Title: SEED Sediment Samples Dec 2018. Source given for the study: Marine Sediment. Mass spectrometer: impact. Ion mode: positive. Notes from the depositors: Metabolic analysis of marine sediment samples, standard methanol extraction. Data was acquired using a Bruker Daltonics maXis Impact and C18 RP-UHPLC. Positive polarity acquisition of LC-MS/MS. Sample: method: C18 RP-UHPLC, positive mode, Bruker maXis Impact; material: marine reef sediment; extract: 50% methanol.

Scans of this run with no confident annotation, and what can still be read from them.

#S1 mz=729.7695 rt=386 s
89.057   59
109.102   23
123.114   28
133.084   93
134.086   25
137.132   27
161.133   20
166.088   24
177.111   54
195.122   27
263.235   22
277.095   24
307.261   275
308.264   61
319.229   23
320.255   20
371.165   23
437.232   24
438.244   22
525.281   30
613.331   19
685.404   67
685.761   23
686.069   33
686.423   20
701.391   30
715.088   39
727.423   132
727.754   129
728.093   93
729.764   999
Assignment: Small ions: 137.132 C10H17+, 133.084 C6H13O3+. Often a marker: 133.084 (polyethylene glycol unit); isomers are possible. No confident formula. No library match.

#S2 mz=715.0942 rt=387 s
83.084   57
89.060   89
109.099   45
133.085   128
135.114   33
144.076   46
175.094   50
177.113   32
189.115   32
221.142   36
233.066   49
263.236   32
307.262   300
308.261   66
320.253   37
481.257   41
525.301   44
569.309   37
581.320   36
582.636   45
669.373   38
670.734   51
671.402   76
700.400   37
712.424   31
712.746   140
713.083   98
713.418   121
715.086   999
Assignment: Small ions: 144.076 C5H10N3O2+, 133.085 C6H13O3+. Often a marker: 133.085 (polyethylene glycol unit); isomers are possible. No confident formula. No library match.

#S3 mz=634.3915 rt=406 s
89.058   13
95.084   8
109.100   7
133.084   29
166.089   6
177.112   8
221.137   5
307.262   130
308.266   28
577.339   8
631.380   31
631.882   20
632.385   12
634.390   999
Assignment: Small ions: 109.100 C8H13+, 95.084 C7H11+. No confident formula. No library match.

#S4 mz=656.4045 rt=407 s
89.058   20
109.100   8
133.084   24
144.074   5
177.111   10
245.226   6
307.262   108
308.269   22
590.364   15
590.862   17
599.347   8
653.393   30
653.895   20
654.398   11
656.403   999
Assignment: Small ions: 133.084 C6H13O3+, 109.100 C8H13+. Often a marker: 133.084 (polyethylene glycol unit); isomers are possible. No confident formula. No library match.

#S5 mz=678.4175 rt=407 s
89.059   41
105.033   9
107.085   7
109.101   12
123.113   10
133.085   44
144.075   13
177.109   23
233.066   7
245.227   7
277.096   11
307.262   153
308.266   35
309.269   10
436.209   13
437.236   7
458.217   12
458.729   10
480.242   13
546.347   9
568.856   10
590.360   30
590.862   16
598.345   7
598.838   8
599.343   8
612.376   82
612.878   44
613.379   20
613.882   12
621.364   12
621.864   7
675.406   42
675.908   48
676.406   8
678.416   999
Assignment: Small ions: 144.075 C5H10N3O2+, 133.085 C6H13O3+, 89.059 C4H9O2+. Often a marker: 133.085 (polyethylene glycol unit), 89.059 (polyethylene glycol unit); isomers are possible. No confident formula. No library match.

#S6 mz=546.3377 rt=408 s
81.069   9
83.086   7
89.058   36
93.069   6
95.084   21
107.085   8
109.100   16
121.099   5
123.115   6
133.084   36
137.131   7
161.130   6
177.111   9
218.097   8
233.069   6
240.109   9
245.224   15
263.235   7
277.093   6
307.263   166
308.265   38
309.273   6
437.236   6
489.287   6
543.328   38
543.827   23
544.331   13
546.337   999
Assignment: Small ions: 109.100 C8H13+, 89.058 C4H9O2+, 81.069 C6H9+. Often a marker: 89.058 (polyethylene glycol unit); isomers are possible. No confident formula. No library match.

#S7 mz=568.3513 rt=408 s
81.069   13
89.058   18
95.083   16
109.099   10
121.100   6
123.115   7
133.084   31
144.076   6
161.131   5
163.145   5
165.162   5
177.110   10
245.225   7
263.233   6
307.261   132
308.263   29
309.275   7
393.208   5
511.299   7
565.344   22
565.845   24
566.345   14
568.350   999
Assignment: Small ions: 133.084 C6H13O3+, 123.115 C9H15+, 81.069 C6H9+. Often a marker: 133.084 (polyethylene glycol unit); isomers are possible. No confident formula. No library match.

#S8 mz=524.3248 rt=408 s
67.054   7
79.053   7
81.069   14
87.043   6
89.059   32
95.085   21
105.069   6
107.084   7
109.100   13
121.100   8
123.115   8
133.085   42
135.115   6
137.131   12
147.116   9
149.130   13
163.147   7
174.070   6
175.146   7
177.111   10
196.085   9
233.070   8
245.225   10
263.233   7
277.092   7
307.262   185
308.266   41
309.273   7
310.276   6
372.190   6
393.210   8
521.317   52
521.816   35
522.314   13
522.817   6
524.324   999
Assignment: Small ions: 147.116 C11H15+, 137.131 C10H17+, 133.085 C6H13O3+, 109.100 C8H13+, 95.085 C7H11+, 89.059 C4H9O2+, 81.069 C6H9+. Often a marker: 133.085 (polyethylene glycol unit), 89.059 (polyethylene glycol unit); isomers are possible. No confident formula. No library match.

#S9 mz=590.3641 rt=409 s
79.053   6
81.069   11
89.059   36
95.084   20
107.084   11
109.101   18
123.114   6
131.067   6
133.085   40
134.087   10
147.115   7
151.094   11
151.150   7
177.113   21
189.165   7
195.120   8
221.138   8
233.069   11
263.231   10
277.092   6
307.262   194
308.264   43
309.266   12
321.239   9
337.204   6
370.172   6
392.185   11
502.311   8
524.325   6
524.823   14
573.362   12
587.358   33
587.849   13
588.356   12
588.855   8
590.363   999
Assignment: Small ions: 133.085 C6H13O3+, 109.101 C8H13+, 107.084 C8H11+, 95.084 C7H11+, 89.059 C4H9O2+, 81.069 C6H9+. Often a marker: 133.085 (polyethylene glycol unit), 89.059 (polyethylene glycol unit); isomers are possible. No confident formula. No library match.

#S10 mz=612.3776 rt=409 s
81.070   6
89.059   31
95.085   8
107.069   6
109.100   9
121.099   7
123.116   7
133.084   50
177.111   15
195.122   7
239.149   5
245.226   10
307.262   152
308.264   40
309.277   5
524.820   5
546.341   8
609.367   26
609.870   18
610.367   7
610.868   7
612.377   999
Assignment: Small ions: 109.100 C8H13+, 95.085 C7H11+, 89.059 C4H9O2+. Often a marker: 89.059 (polyethylene glycol unit); isomers are possible. No confident formula. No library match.

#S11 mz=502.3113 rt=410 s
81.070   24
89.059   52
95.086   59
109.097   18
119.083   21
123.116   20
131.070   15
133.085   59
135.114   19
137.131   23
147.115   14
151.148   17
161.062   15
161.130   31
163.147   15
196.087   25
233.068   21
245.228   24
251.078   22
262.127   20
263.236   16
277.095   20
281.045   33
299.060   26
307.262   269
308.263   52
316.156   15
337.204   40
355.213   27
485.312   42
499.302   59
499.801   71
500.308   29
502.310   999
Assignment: Small ions: 161.130 C12H17+, 147.115 C11H15+, 137.131 C10H17+, 133.085 C6H13O3+, 123.116 C9H15+, 89.059 C4H9O2+. Often a marker: 133.085 (polyethylene glycol unit), 89.059 (polyethylene glycol unit); isomers are possible. No confident formula. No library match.

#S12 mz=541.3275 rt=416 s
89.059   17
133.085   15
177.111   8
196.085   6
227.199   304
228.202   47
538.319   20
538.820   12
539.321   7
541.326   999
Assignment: Small ions: 89.059 C4H9O2+. Candidate ion formulas, none certain: C29H50O7P+ 0.12. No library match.

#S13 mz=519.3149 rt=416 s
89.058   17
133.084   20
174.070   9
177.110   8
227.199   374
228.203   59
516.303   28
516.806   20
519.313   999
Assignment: Small ions: 133.084 C6H13O3+. Candidate ion formulas, none certain: C30H47O5S+ 0.15. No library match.

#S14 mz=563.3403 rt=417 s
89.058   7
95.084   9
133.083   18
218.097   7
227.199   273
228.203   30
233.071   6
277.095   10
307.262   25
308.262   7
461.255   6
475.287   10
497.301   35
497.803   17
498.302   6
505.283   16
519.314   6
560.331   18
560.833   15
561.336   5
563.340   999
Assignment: No confident formula. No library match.

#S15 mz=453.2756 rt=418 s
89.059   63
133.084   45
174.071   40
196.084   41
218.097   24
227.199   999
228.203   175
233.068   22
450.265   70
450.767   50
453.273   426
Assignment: [M+H]+ of C27H36N2O4; best candidate, uncertain: Repaglinide, CCOc1cc(CC(=O)NC(CC(C)C)c2ccccc2N2CCCCC2)ccc1C(=O)O. This scan alone may not settle the call. Estimated probability 0.56.
Chance of each structure for C27H36N2O4 [M+H]+: Repaglinide, CCOc1cc(CC(=O)NC(CC(C)C)c2ccccc2N2CCCCC2)ccc1C(=O)O: 0.56; none of these: 0.44
Peak assignments: 227.199 C14H27O2+

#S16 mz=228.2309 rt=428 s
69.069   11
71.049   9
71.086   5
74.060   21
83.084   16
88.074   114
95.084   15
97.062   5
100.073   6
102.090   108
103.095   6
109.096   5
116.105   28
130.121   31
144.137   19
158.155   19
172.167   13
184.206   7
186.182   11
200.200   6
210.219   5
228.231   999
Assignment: Precursor loses C4H8 to 172.167. Small ions: 144.137 C8H18NO+, 88.074 C4H10NO+, 71.049 C4H7O+, 69.069 C5H9+. No confident formula. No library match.
